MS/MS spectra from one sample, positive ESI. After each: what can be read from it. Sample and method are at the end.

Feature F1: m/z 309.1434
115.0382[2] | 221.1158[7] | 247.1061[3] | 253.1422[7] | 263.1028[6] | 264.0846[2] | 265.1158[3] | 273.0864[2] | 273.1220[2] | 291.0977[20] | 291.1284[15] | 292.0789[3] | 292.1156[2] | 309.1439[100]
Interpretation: Tentative composition C15H21N2O5+. It comes off at 1.5 min.

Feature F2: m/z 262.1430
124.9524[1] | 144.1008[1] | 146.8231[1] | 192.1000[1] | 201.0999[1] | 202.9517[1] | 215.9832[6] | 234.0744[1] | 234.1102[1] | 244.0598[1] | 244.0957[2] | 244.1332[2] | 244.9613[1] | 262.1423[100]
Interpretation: Reads as calcium adduct ion (CaC9H24N3O3+). Confidence 0.61. It comes off at 1.6 min.

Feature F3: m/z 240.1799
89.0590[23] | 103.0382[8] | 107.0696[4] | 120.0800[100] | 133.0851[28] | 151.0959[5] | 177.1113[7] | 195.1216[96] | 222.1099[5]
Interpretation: The ion is C10H26NO5+. This scan alone may not settle the call. Confidence 0.97. It comes off at 1.6 min.
Fragment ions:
89.0590 C4H9O2+
103.0382 C4H7O3+
107.0696 C4H11O3+
151.0959 C6H15O4+ loss of C4H11NO
177.1113 C8H17O4+ loss of C2H9NO
195.1216 C8H19O5+ loss of C2H7N

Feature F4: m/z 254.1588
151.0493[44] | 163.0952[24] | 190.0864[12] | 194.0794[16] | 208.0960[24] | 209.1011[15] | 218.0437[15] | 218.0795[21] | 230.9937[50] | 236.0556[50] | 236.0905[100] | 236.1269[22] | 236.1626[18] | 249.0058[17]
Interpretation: The ion is C10H24NO6+. This scan alone may not settle the call. It comes off at 1.6 min.

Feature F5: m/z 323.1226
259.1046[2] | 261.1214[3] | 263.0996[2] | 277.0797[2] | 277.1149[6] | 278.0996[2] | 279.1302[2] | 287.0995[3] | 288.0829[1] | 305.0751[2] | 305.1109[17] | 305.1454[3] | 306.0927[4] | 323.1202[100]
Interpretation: The ion is C15H19N2O6+. It comes off at 1.6 min.

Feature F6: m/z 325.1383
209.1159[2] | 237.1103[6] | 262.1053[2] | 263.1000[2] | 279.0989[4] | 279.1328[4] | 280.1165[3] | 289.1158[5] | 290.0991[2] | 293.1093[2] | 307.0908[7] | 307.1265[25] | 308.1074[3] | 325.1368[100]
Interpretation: Likely formula C15H20N2O6 ([M+H]+, ion C15H21N2O6+). Confidence 0.78. It comes off at 1.7 min.
Fragment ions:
209.1159 C12H17O3+
237.1103 C13H17O4+ loss of C2H4N2O2
262.1053 C14H16NO4+ loss of CH5NO2
279.1328 C14H19N2O4+ loss of CH2O2
280.1165 C14H18NO5+ loss of CH3NO
289.1158 C15H17N2O4+ loss of 2 H2O
307.1265 C15H19N2O5+ loss of H2O
325.1368 C15H21N2O6+ (precursor)

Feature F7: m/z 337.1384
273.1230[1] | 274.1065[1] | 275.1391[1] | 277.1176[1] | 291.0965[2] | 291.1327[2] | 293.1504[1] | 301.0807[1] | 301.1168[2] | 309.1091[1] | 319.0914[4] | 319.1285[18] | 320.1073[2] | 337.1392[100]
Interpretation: Tentative composition C16H21N2O6+. It comes off at 1.7 min.

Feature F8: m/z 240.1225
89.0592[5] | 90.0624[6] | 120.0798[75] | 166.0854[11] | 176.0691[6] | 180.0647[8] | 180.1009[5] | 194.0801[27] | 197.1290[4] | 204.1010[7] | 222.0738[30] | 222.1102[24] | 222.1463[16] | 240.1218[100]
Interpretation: Tentative composition C12H18NO4+. Confidence 0.84. It comes off at 1.8 min.
Fragment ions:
89.0592 C4H9O2+
120.0798 C8H10N+
166.0854 C9H12NO2+ loss of C3H6O2
176.0691 C10H10NO2+ loss of C2H8O2
180.0647 C9H10NO3+ loss of C3H8O
180.1009 C10H14NO2+ loss of C2H4O2
194.0801 C10H12NO3+ loss of C2H6O
204.1010 C12H14NO2+ loss of 2 H2O
222.1102 C12H16NO3+ loss of H2O
240.1218 C12H18NO4+ (precursor)

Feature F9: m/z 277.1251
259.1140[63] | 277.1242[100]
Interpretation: Likely formula C10H22O7 ([M+Na]+, ion C10H22NaO7+). Confidence 0.87. It comes off at 1.8 min.
Fragment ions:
259.1140 C10H20NaO6+ loss of H2O
277.1242 C10H22NaO7+ (precursor)

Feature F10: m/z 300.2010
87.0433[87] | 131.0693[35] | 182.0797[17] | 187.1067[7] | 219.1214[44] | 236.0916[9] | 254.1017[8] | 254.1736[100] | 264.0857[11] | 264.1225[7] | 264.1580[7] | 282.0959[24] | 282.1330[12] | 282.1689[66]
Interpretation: Tentative composition C12H30NO7+. This scan alone may not settle the call. It comes off at 1.8 min.

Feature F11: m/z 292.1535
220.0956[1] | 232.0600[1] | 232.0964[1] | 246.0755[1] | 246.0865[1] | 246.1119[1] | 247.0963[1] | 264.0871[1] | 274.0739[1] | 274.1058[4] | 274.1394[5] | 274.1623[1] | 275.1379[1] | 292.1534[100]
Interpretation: Tentative composition C16H22NO4+. This scan alone may not settle the call. It comes off at 1.9 min.

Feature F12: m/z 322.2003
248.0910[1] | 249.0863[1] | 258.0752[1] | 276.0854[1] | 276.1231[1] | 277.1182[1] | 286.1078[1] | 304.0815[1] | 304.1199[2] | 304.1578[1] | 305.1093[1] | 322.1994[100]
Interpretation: Tentative composition C18H28NO4+. This scan alone may not settle the call. It comes off at 1.9 min.

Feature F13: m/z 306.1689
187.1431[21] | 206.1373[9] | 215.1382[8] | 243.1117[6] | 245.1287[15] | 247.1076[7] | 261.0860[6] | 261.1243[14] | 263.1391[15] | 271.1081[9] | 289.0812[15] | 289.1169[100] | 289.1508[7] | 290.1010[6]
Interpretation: Tentative composition C17H24NO4+. This scan alone may not settle the call. Some main peaks are unassigned, so the spectrum may be mixed. It comes off at 1.9 min.

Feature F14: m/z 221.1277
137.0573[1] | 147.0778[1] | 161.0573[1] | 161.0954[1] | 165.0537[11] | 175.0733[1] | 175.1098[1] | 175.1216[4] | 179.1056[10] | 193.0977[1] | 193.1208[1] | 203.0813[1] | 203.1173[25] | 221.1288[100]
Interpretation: Neutral losses: H2O to 203.1173, CH2O2 to 175.1216. No formula scored well. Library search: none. It comes off at 2.0 min.

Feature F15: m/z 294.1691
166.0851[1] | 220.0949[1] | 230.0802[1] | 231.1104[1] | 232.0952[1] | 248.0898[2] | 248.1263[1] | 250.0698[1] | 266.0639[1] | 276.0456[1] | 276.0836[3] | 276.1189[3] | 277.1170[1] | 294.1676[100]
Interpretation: Tentative composition C16H24NO4+. This scan alone may not settle the call. It comes off at 2.0 min.

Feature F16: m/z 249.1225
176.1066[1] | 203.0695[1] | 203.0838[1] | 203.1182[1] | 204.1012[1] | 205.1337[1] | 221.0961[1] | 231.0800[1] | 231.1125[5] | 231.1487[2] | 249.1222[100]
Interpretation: Likely formula C13H16N2O3 ([M+H]+, ion C13H17N2O3+). It comes off at 2.0 min.

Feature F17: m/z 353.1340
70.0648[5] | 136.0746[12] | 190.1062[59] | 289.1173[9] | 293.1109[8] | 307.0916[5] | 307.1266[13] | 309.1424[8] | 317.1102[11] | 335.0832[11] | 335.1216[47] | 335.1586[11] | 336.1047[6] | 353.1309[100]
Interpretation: Neutral losses: H2O to 335.1216, CO2 to 309.1424, CH2O2 + H2O to 289.1173. Small ions: 136.0746 C8H10NO+, 70.0648 C4H8N+. Often a marker: 136.0746 (tyrosine immonium); isomers are possible. Formula candidates: C16H21N2O7+, score 0.44; C14H23ClN4NaO3+, score 0.18. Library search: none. It comes off at 2.0 min.

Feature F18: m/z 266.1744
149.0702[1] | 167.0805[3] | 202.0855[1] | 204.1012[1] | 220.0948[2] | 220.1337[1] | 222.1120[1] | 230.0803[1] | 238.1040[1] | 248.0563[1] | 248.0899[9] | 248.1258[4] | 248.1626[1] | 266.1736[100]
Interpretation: Tentative composition C15H24NO3+. This scan alone may not settle the call. It comes off at 2.1 min.

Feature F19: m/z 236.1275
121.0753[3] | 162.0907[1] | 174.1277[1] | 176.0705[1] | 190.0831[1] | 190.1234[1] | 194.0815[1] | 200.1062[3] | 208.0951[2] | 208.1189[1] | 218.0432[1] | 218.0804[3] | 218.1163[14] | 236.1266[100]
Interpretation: The ion is C13H18NO3+. This scan alone may not settle the call. Confidence 0.98. It comes off at 2.1 min.
Fragment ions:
162.0907 C10H12NO+ loss of C3H6O2
176.0705 C10H10NO2+ loss of C3H8O
200.1062 C13H14NO+ loss of 2 H2O
208.0951 C11H14NO3+ loss of C2H4
218.1163 C13H16NO2+ loss of H2O
236.1266 C13H18NO3+ (precursor)

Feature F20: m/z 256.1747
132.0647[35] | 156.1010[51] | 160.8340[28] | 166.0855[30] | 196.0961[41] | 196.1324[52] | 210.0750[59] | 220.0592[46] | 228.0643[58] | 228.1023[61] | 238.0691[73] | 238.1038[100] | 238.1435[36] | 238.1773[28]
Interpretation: Tentative composition C10H26NO6+. Another ion of the same compound would help confirm this. It comes off at 2.1 min.

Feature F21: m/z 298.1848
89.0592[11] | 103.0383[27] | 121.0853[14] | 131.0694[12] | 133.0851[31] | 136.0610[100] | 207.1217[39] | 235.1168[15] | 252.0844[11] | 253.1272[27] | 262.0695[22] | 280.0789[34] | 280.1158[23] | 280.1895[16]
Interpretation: The ion is C12H28NO7+. This scan alone may not settle the call. It comes off at 2.2 min.

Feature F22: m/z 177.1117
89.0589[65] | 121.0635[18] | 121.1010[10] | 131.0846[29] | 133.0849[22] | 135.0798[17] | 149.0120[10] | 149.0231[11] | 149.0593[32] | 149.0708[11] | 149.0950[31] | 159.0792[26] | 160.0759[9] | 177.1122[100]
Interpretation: The ion is C8H17O4+. It comes off at 2.2 min.

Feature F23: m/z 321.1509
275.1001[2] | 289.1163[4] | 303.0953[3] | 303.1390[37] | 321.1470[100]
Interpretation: Neutral losses: H2O to 303.1390. Formula candidates: C18H25O3S+, score 0.65. The first would be C18H24O3S as [M+H]+. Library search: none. It comes off at 2.3 min.

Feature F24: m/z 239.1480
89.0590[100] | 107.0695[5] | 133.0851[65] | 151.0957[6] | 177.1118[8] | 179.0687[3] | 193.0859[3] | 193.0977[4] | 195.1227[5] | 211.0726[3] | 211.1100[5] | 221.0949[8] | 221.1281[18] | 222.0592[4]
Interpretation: Formula candidates: C10H23O6+, score 0.66. The first would be C10H22O6 as [M+H]+. Under C10H23O6+: fragments: 177.1118 C8H17O4+, 151.0957 C6H15O4+, 133.0851 C6H13O3+, 107.0695 C4H11O3+, 89.0590 C4H9O2+. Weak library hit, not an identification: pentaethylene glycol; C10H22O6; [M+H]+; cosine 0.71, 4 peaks. It comes off at 2.3 min.

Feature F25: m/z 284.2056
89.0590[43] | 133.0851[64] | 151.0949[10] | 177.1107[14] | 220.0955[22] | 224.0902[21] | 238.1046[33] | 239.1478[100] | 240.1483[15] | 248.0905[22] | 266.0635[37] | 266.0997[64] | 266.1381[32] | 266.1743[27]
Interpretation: Likely formula C12H26O6 ([M+NH4]+, ion C12H30NO6+). It comes off at 2.3 min.

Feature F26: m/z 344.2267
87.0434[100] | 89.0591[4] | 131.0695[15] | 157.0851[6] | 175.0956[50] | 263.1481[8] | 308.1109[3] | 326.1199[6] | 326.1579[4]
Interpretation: [M+NH4]+ of C14H30O8; best candidate, uncertain: heptaethylene glycol, OCCOCCOCCOCCOCCOCCOCCO. Confidence 0.66. It comes off at 2.3 min.
Possible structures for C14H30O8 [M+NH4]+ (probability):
0.66 heptaethylene glycol, OCCOCCOCCOCCOCCOCCOCCO
0.34 none of these
Fragment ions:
87.0434 C4H7O2+
131.0695 C6H11O3+
157.0851 C8H13O3+
175.0956 C8H15O4+
263.1481 C12H23O6+ loss of C2H11NO2

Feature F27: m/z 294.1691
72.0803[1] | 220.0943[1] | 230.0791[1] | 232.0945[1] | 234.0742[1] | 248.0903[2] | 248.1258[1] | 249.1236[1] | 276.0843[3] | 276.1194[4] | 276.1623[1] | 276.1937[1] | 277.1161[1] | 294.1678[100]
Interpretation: Likely metal adduct ion. This scan alone may not settle the call. Confidence 0.70. It comes off at 2.4 min.

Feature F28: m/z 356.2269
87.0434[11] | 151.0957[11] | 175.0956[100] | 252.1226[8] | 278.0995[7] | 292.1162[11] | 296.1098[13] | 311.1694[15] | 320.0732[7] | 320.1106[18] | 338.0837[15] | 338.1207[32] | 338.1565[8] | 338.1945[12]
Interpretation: Likely formula C15H30O8 ([M+NH4]+, ion C15H34NO8+). This scan alone may not settle the call. Confidence 0.72. It comes off at 2.4 min.
Possible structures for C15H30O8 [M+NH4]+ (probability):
0.11 COCCOCCOCCOCCOCCOCCC(=O)OC
0.89 none of these
Fragment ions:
87.0434 C4H7O2+
151.0957 C6H15O4+
175.0956 C8H15O4+

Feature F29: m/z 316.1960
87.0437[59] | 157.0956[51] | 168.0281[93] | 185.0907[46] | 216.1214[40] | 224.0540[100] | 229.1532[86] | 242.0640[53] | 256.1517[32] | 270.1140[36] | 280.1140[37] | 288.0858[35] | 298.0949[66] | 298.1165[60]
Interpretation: Small ions: 87.0437 C4H7O2+. No formula scored well. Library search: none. It comes off at 2.4 min.

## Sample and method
Source given for the study: environmental samples
Acquired on: LTQ Orbitrap Elite
Material: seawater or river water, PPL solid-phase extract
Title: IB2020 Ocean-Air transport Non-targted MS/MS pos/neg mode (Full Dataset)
